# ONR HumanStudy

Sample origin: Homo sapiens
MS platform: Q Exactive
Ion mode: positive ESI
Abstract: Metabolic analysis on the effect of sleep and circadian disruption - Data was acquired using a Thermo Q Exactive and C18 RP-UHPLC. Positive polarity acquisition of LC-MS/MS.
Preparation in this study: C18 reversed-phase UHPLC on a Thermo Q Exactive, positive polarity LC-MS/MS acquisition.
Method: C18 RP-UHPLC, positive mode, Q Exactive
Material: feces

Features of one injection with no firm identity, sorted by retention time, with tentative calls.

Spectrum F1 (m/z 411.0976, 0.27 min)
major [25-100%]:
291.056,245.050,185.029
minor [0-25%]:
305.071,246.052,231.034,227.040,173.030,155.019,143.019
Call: Losses from the precursor: C6H12O6 to 231.034. Candidate ion formulas, none certain: C16H19N4O7S+ (score 0.17, explains 100%); C19H20N2NaO5S+ (score 0.10, explains 100%).

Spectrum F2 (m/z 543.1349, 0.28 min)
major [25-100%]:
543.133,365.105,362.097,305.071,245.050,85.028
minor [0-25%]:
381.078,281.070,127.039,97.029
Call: Fragments with one fitting formula: 85.028 C4H5O2+.

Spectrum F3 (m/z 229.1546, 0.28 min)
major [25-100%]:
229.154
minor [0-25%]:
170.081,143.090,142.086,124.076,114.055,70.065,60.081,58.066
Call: Likely Tmap, CC(C(=O)N1CCCC1C(=O)[O-])[N+](C)(C)C (C11H21N2O3, [M]+). Class: Carboxylic acids and derivatives.
Candidates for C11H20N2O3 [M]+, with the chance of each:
- 0.71 Tmap, CC(C(=O)N1CCCC1C(=O)[O-])[N+](C)(C)C
- 0.29 something else
Peak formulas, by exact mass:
- m/z 58.066 C3H8N+
- m/z 60.081 C3H10N+ protonated trimethylamine
- m/z 70.065 C4H8N+ pyrrolinium (proline/pyrrolidine immonium)
- m/z 114.055 C5H8NO2+
- m/z 124.076 C7H10NO+
- m/z 142.086 C7H12NO2+
- m/z 170.081 C8H12NO3+
- m/z 229.154 precursor

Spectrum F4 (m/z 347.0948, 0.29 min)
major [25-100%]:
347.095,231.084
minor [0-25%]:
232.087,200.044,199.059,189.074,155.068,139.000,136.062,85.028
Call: Ion formula probably C12H20NaO10+.
Peak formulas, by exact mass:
- m/z 85.028 C4H5O2+
- m/z 139.000 C4H4NaO4+
- m/z 155.068 C6H12NaO3+
- m/z 189.074 C6H14NaO5+
- m/z 231.084 C8H16NaO6+
- m/z 347.095 precursor

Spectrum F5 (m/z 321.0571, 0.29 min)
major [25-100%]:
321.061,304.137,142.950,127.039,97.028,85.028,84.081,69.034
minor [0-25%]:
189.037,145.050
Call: Fragments with one fitting formula: 85.028 C4H5O2+, 84.081 C5H10N+. Possible markers: 84.081 (lysine or pipecolate immonium).

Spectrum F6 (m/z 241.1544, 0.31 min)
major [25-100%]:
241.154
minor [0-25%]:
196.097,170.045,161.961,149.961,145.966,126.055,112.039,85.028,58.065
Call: Ion formula probably C12H21N2O3+.

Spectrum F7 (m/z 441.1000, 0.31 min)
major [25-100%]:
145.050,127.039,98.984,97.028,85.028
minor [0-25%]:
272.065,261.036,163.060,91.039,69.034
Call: Likely formula C12H25O15P ([M+H]+, ion C12H26O15P+).
Peak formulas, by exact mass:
- m/z 69.034 C4H5O+
- m/z 85.028 C4H5O2+
- m/z 91.039 C3H7O3+
- m/z 97.028 C5H5O2+
- m/z 98.984 H4O4P+
- m/z 127.039 C6H7O3+
- m/z 145.050 C6H9O4+
- m/z 163.060 C6H11O5+
- m/z 261.036 C6H14O9P+

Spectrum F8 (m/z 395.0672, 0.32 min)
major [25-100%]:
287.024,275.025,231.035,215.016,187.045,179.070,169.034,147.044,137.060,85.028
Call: Fragments with one fitting formula: 85.028 C4H5O2+.

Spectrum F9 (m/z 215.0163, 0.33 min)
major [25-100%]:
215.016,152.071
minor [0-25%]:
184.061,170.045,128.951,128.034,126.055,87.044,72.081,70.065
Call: Fragments with one fitting formula: 87.044 C4H7O2+.

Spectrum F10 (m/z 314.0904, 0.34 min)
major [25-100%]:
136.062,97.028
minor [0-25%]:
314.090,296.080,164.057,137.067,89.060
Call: Likely 5'-Deoxy-5'-(methylsulfinyl)adenosine, C[S+]([O-])CC1OC(n2cnc3c(N)ncnc32)C(O)C1O (C11H15N5O4S, [M+H]+). Class: 5'-deoxyribonucleosides.
Candidates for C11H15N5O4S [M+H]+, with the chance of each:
- 0.71 5'-Deoxy-5'-(methylsulfinyl)adenosine, C[S+]([O-])CC1OC(n2cnc3c(N)ncnc32)C(O)C1O
- 0.29 something else
Peak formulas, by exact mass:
- m/z 89.060 C4H9O2+
- m/z 97.028 C5H5O2+
- m/z 136.062 C5H6N5+ protonated adenine
- m/z 164.057 C6H6N5O+
- m/z 296.080 C11H14N5O3S+
- m/z 314.090 precursor

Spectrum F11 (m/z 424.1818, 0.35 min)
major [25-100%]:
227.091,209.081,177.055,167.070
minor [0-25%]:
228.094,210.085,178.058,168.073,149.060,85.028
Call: [M+NH4]+ of C17H26O11; a weak lead is COc1cc(C(O)C(CO)OC2OC(CO)C(O)C(O)C2O)cc(OC)c1O or something close to it.
Candidates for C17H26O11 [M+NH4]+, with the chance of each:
- 0.15 COc1cc(C(O)C(O)CO)cc(OC)c1OC1OC(CO)C(O)C(O)C1O
- 0.13 COc1cc(C(O)C(CO)OC2OC(CO)C(O)C(O)C2O)cc(OC)c1O
- 0.12 COc1cc(C(OC2OC(CO)C(O)C(O)C2O)C(O)CO)cc(OC)c1O
- 0.03 COc1cc(C(O)C(O)COC2OC(CO)C(O)C(O)C2O)cc(OC)c1O
- 0.57 something else
Peak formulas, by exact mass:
- m/z 85.028 C4H5O2+
- m/z 149.060 C9H9O2+
- m/z 167.070 C9H11O3+
- m/z 177.055 C10H9O3+
- m/z 209.081 C11H13O4+
- m/z 227.091 C11H15O5+

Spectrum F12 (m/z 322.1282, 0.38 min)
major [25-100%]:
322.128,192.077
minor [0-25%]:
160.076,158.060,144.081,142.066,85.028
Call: Likely formula C16H19NO6 ([M+H]+, ion C16H20NO6+). A better scan would help confirm this.
Peak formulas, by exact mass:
- m/z 85.028 C4H5O2+
- m/z 142.066 C10H8N+
- m/z 144.081 C10H10N+
- m/z 158.060 C10H8NO+
- m/z 160.076 C10H10NO+
- m/z 322.128 precursor

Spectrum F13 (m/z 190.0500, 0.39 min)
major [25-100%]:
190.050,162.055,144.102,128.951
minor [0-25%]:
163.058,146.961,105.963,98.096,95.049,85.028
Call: Likely formula C10H7NO3 ([M+H]+, ion C10H8NO3+).

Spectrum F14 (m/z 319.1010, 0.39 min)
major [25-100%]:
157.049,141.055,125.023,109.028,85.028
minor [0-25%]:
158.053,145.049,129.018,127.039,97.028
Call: Losses from the precursor: C6H10O5 to 157.049. Candidate ion formulas, none certain: C13H19O9+ (score 0.52, explains 90%). Under C13H19O9+: peaks explained: 157.049 C7H9O4+, 145.049 C6H9O4+, 141.055 C7H9O3+, 129.018 C5H5O4+, 127.039 C6H7O3+, 125.023 C6H5O3+, 109.028 C6H5O2+, 97.028 C5H5O2+, 85.028 C4H5O2+. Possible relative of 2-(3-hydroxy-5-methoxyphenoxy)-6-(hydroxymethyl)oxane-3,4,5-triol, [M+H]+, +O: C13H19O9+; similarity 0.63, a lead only.

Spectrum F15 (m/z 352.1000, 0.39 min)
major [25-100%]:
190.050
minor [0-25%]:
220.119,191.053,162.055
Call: Ion formula probably C16H18NO8+. A better scan would help confirm this.
Peak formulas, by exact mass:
- m/z 162.055 C9H8NO2+
- m/z 190.050 C10H8NO3+

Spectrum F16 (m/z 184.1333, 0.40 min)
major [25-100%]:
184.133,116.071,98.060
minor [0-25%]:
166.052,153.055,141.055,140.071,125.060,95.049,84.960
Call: Likely formula C10H17NO2 ([M+H]+, ion C10H18NO2+).
Peak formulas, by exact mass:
- m/z 95.049 C6H7O+
- m/z 98.060 C5H8NO+
- m/z 116.071 C5H10NO2+
- m/z 125.060 C7H9O2+
- m/z 140.071 C7H10NO2+
- m/z 184.133 precursor

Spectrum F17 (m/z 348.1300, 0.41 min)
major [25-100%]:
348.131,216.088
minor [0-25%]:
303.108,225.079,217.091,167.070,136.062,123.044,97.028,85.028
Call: Likely Kinetin Riboside, OCC1OC(n2cnc3c(NCc4ccco4)ncnc32)C(O)C1O or a close isomer (C15H17N5O5, [M+H]+).
Candidates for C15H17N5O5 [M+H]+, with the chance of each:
- 0.37 Kinetin Riboside, OCC1OC(n2cnc3c(NCc4ccco4)ncnc32)C(O)C1O
- 0.63 something else
Peak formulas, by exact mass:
- m/z 85.028 C4H5O2+
- m/z 97.028 C5H5O2+
- m/z 123.044 C7H7O2+
- m/z 136.062 C5H6N5+
- m/z 167.070 C9H11O3+
- m/z 216.088 C10H10N5O+
- m/z 303.108 C14H15N4O4+
- m/z 348.131 precursor

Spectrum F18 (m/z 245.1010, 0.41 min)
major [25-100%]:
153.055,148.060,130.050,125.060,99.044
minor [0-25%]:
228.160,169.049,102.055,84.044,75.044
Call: Ion formula probably C11H17O6+.
Peak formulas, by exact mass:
- m/z 75.044 C3H7O2+
- m/z 99.044 C5H7O2+
- m/z 125.060 C7H9O2+
- m/z 153.055 C8H9O3+
- m/z 169.049 C8H9O4+

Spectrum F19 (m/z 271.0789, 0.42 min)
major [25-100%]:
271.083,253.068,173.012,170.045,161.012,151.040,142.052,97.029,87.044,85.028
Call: Losses from the precursor: H2O to 253.068. Fragments with one fitting formula: 97.029 C5H5O2+, 87.044 C4H7O2+, 85.028 C4H5O2+.

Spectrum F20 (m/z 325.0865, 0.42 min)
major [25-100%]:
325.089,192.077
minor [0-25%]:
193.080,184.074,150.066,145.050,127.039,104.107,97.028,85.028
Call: Ion formula probably C13H18NaO8+.
Peak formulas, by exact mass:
- m/z 85.028 C4H5O2+
- m/z 97.028 C5H5O2+
- m/z 127.039 C6H7O3+
- m/z 145.050 C6H9O4+
- m/z 325.089 precursor

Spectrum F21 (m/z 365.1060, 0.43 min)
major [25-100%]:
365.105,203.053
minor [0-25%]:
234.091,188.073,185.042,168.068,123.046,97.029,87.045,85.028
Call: Likely formula C12H22O11 ([M+Na]+, ion C12H22NaO11+). A better scan would help confirm this.
Peak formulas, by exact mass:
- m/z 85.028 C4H5O2+
- m/z 87.045 C4H7O2+
- m/z 97.029 C5H5O2+
- m/z 185.042 C6H10NaO5+
- m/z 203.053 C6H12NaO6+
- m/z 365.105 precursor

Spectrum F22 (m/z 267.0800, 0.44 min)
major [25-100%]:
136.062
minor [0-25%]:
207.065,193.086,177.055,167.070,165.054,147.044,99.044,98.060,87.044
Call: Candidate ion formulas, none certain: C12H15N2O3S+ (score 0.72, explains 84%). The first would be C12H14N2O3S as [M+H]+. Under C12H15N2O3S+: assigned ions: 193.086 C11H13O3+, 177.055 C10H9O3+, 167.070 C9H11O3+, 165.054 C9H9O3+, 147.044 C9H7O2+, 99.044 C5H7O2+, 98.060 C5H8NO+, 87.044 C4H7O2+.

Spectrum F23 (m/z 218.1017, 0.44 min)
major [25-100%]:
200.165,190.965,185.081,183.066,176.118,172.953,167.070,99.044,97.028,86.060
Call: Ion formula probably C9H16NO5+. A better scan would help confirm this.

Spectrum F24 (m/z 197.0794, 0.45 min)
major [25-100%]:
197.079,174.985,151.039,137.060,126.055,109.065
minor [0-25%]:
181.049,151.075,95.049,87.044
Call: Ion formula C8H14NaO4+; adduct and structure open. This ion alone may not settle the call.

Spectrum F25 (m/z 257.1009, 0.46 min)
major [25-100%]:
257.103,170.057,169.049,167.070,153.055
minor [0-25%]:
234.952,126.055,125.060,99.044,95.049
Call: Likely formula C12H16O6 ([M+H]+, ion C12H17O6+).
Peak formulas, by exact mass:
- m/z 95.049 C6H7O+
- m/z 99.044 C5H7O2+
- m/z 125.060 C7H9O2+
- m/z 153.055 C8H9O3+
- m/z 167.070 C9H11O3+
- m/z 169.049 C8H9O4+
- m/z 257.103 precursor

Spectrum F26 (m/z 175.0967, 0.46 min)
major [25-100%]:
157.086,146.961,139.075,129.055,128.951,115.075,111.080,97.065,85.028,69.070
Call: Likely formula C8H14O4 ([M+H]+, ion C8H15O4+).
Peak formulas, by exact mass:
- m/z 69.070 C5H9+
- m/z 85.028 C4H5O2+
- m/z 97.065 C6H9O+
- m/z 111.080 C7H11O+
- m/z 115.075 C6H11O2+
- m/z 129.055 C6H9O3+
- m/z 139.075 C8H11O2+
- m/z 157.086 C8H13O3+

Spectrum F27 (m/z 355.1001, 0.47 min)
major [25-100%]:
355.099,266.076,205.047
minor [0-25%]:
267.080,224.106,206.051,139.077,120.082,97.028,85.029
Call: Fragments with one fitting formula: 85.029 C4H5O2+.

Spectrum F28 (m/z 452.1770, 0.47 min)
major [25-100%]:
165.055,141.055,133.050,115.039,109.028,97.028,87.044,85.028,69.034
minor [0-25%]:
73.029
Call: [M+NH4]+ of C18H26O12; a weak lead is COc1cc(OC2OC(COC3OCC(O)(CO)C3O)C(O)C(O)C2O)ccc1O or something close to it.
Candidates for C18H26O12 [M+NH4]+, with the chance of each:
- 0.32 COc1cc(OC2OC(COC3OCC(O)(CO)C3O)C(O)C(O)C2O)ccc1O
- 0.05 COc1cc(OC2OC(CO)C(O)C(O)C2OC2OCC(O)(CO)C2O)ccc1O
- 0.63 something else
Peak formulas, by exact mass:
- m/z 69.034 C4H5O+
- m/z 73.029 C3H5O2+
- m/z 85.028 C4H5O2+
- m/z 87.044 C4H7O2+
- m/z 97.028 C5H5O2+
- m/z 109.028 C6H5O2+
- m/z 115.039 C5H7O3+
- m/z 133.050 C5H9O4+
- m/z 141.055 C7H9O3+
- m/z 165.055 C9H9O3+

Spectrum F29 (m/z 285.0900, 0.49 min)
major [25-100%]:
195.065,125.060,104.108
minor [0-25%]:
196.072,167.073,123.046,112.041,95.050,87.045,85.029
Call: Fragments with one fitting formula: 104.108 C5H14NO+, 95.050 C6H7O+, 87.045 C4H7O2+, 85.029 C4H5O2+. Possible markers: 104.108 (choline).

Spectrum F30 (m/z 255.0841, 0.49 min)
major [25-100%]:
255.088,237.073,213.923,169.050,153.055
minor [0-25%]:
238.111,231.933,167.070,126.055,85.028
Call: Losses from the precursor: H2O to 237.073. Fragments with one fitting formula: 85.028 C4H5O2+.

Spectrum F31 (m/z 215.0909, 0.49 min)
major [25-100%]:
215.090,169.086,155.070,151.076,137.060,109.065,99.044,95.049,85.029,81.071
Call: Losses from the precursor: CH2O2 to 169.086, C2H4O2 to 155.070, CH2O2 + H2O to 151.076. Fragments with one fitting formula: 85.029 C4H5O2+, 81.071 C6H9+.

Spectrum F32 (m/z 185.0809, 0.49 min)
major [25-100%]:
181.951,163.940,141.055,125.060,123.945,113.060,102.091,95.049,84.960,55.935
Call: Likely formula C9H12O4 ([M+H]+, ion C9H13O4+).
Peak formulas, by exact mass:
- m/z 95.049 C6H7O+
- m/z 113.060 C6H9O2+
- m/z 125.060 C7H9O2+
- m/z 141.055 C7H9O3+

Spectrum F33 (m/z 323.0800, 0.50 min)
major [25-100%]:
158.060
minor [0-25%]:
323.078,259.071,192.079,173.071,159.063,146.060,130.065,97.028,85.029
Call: Fragments with one fitting formula: 130.065 C9H8N+, 85.029 C4H5O2+. Candidate ion formulas, none certain: C13H15N4O4S+ (score 0.41, explains 97%).

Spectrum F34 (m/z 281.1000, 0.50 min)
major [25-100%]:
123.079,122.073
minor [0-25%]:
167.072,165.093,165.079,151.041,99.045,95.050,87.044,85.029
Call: Fragments with one fitting formula: 99.045 C5H7O2+, 87.044 C4H7O2+, 85.029 C4H5O2+.
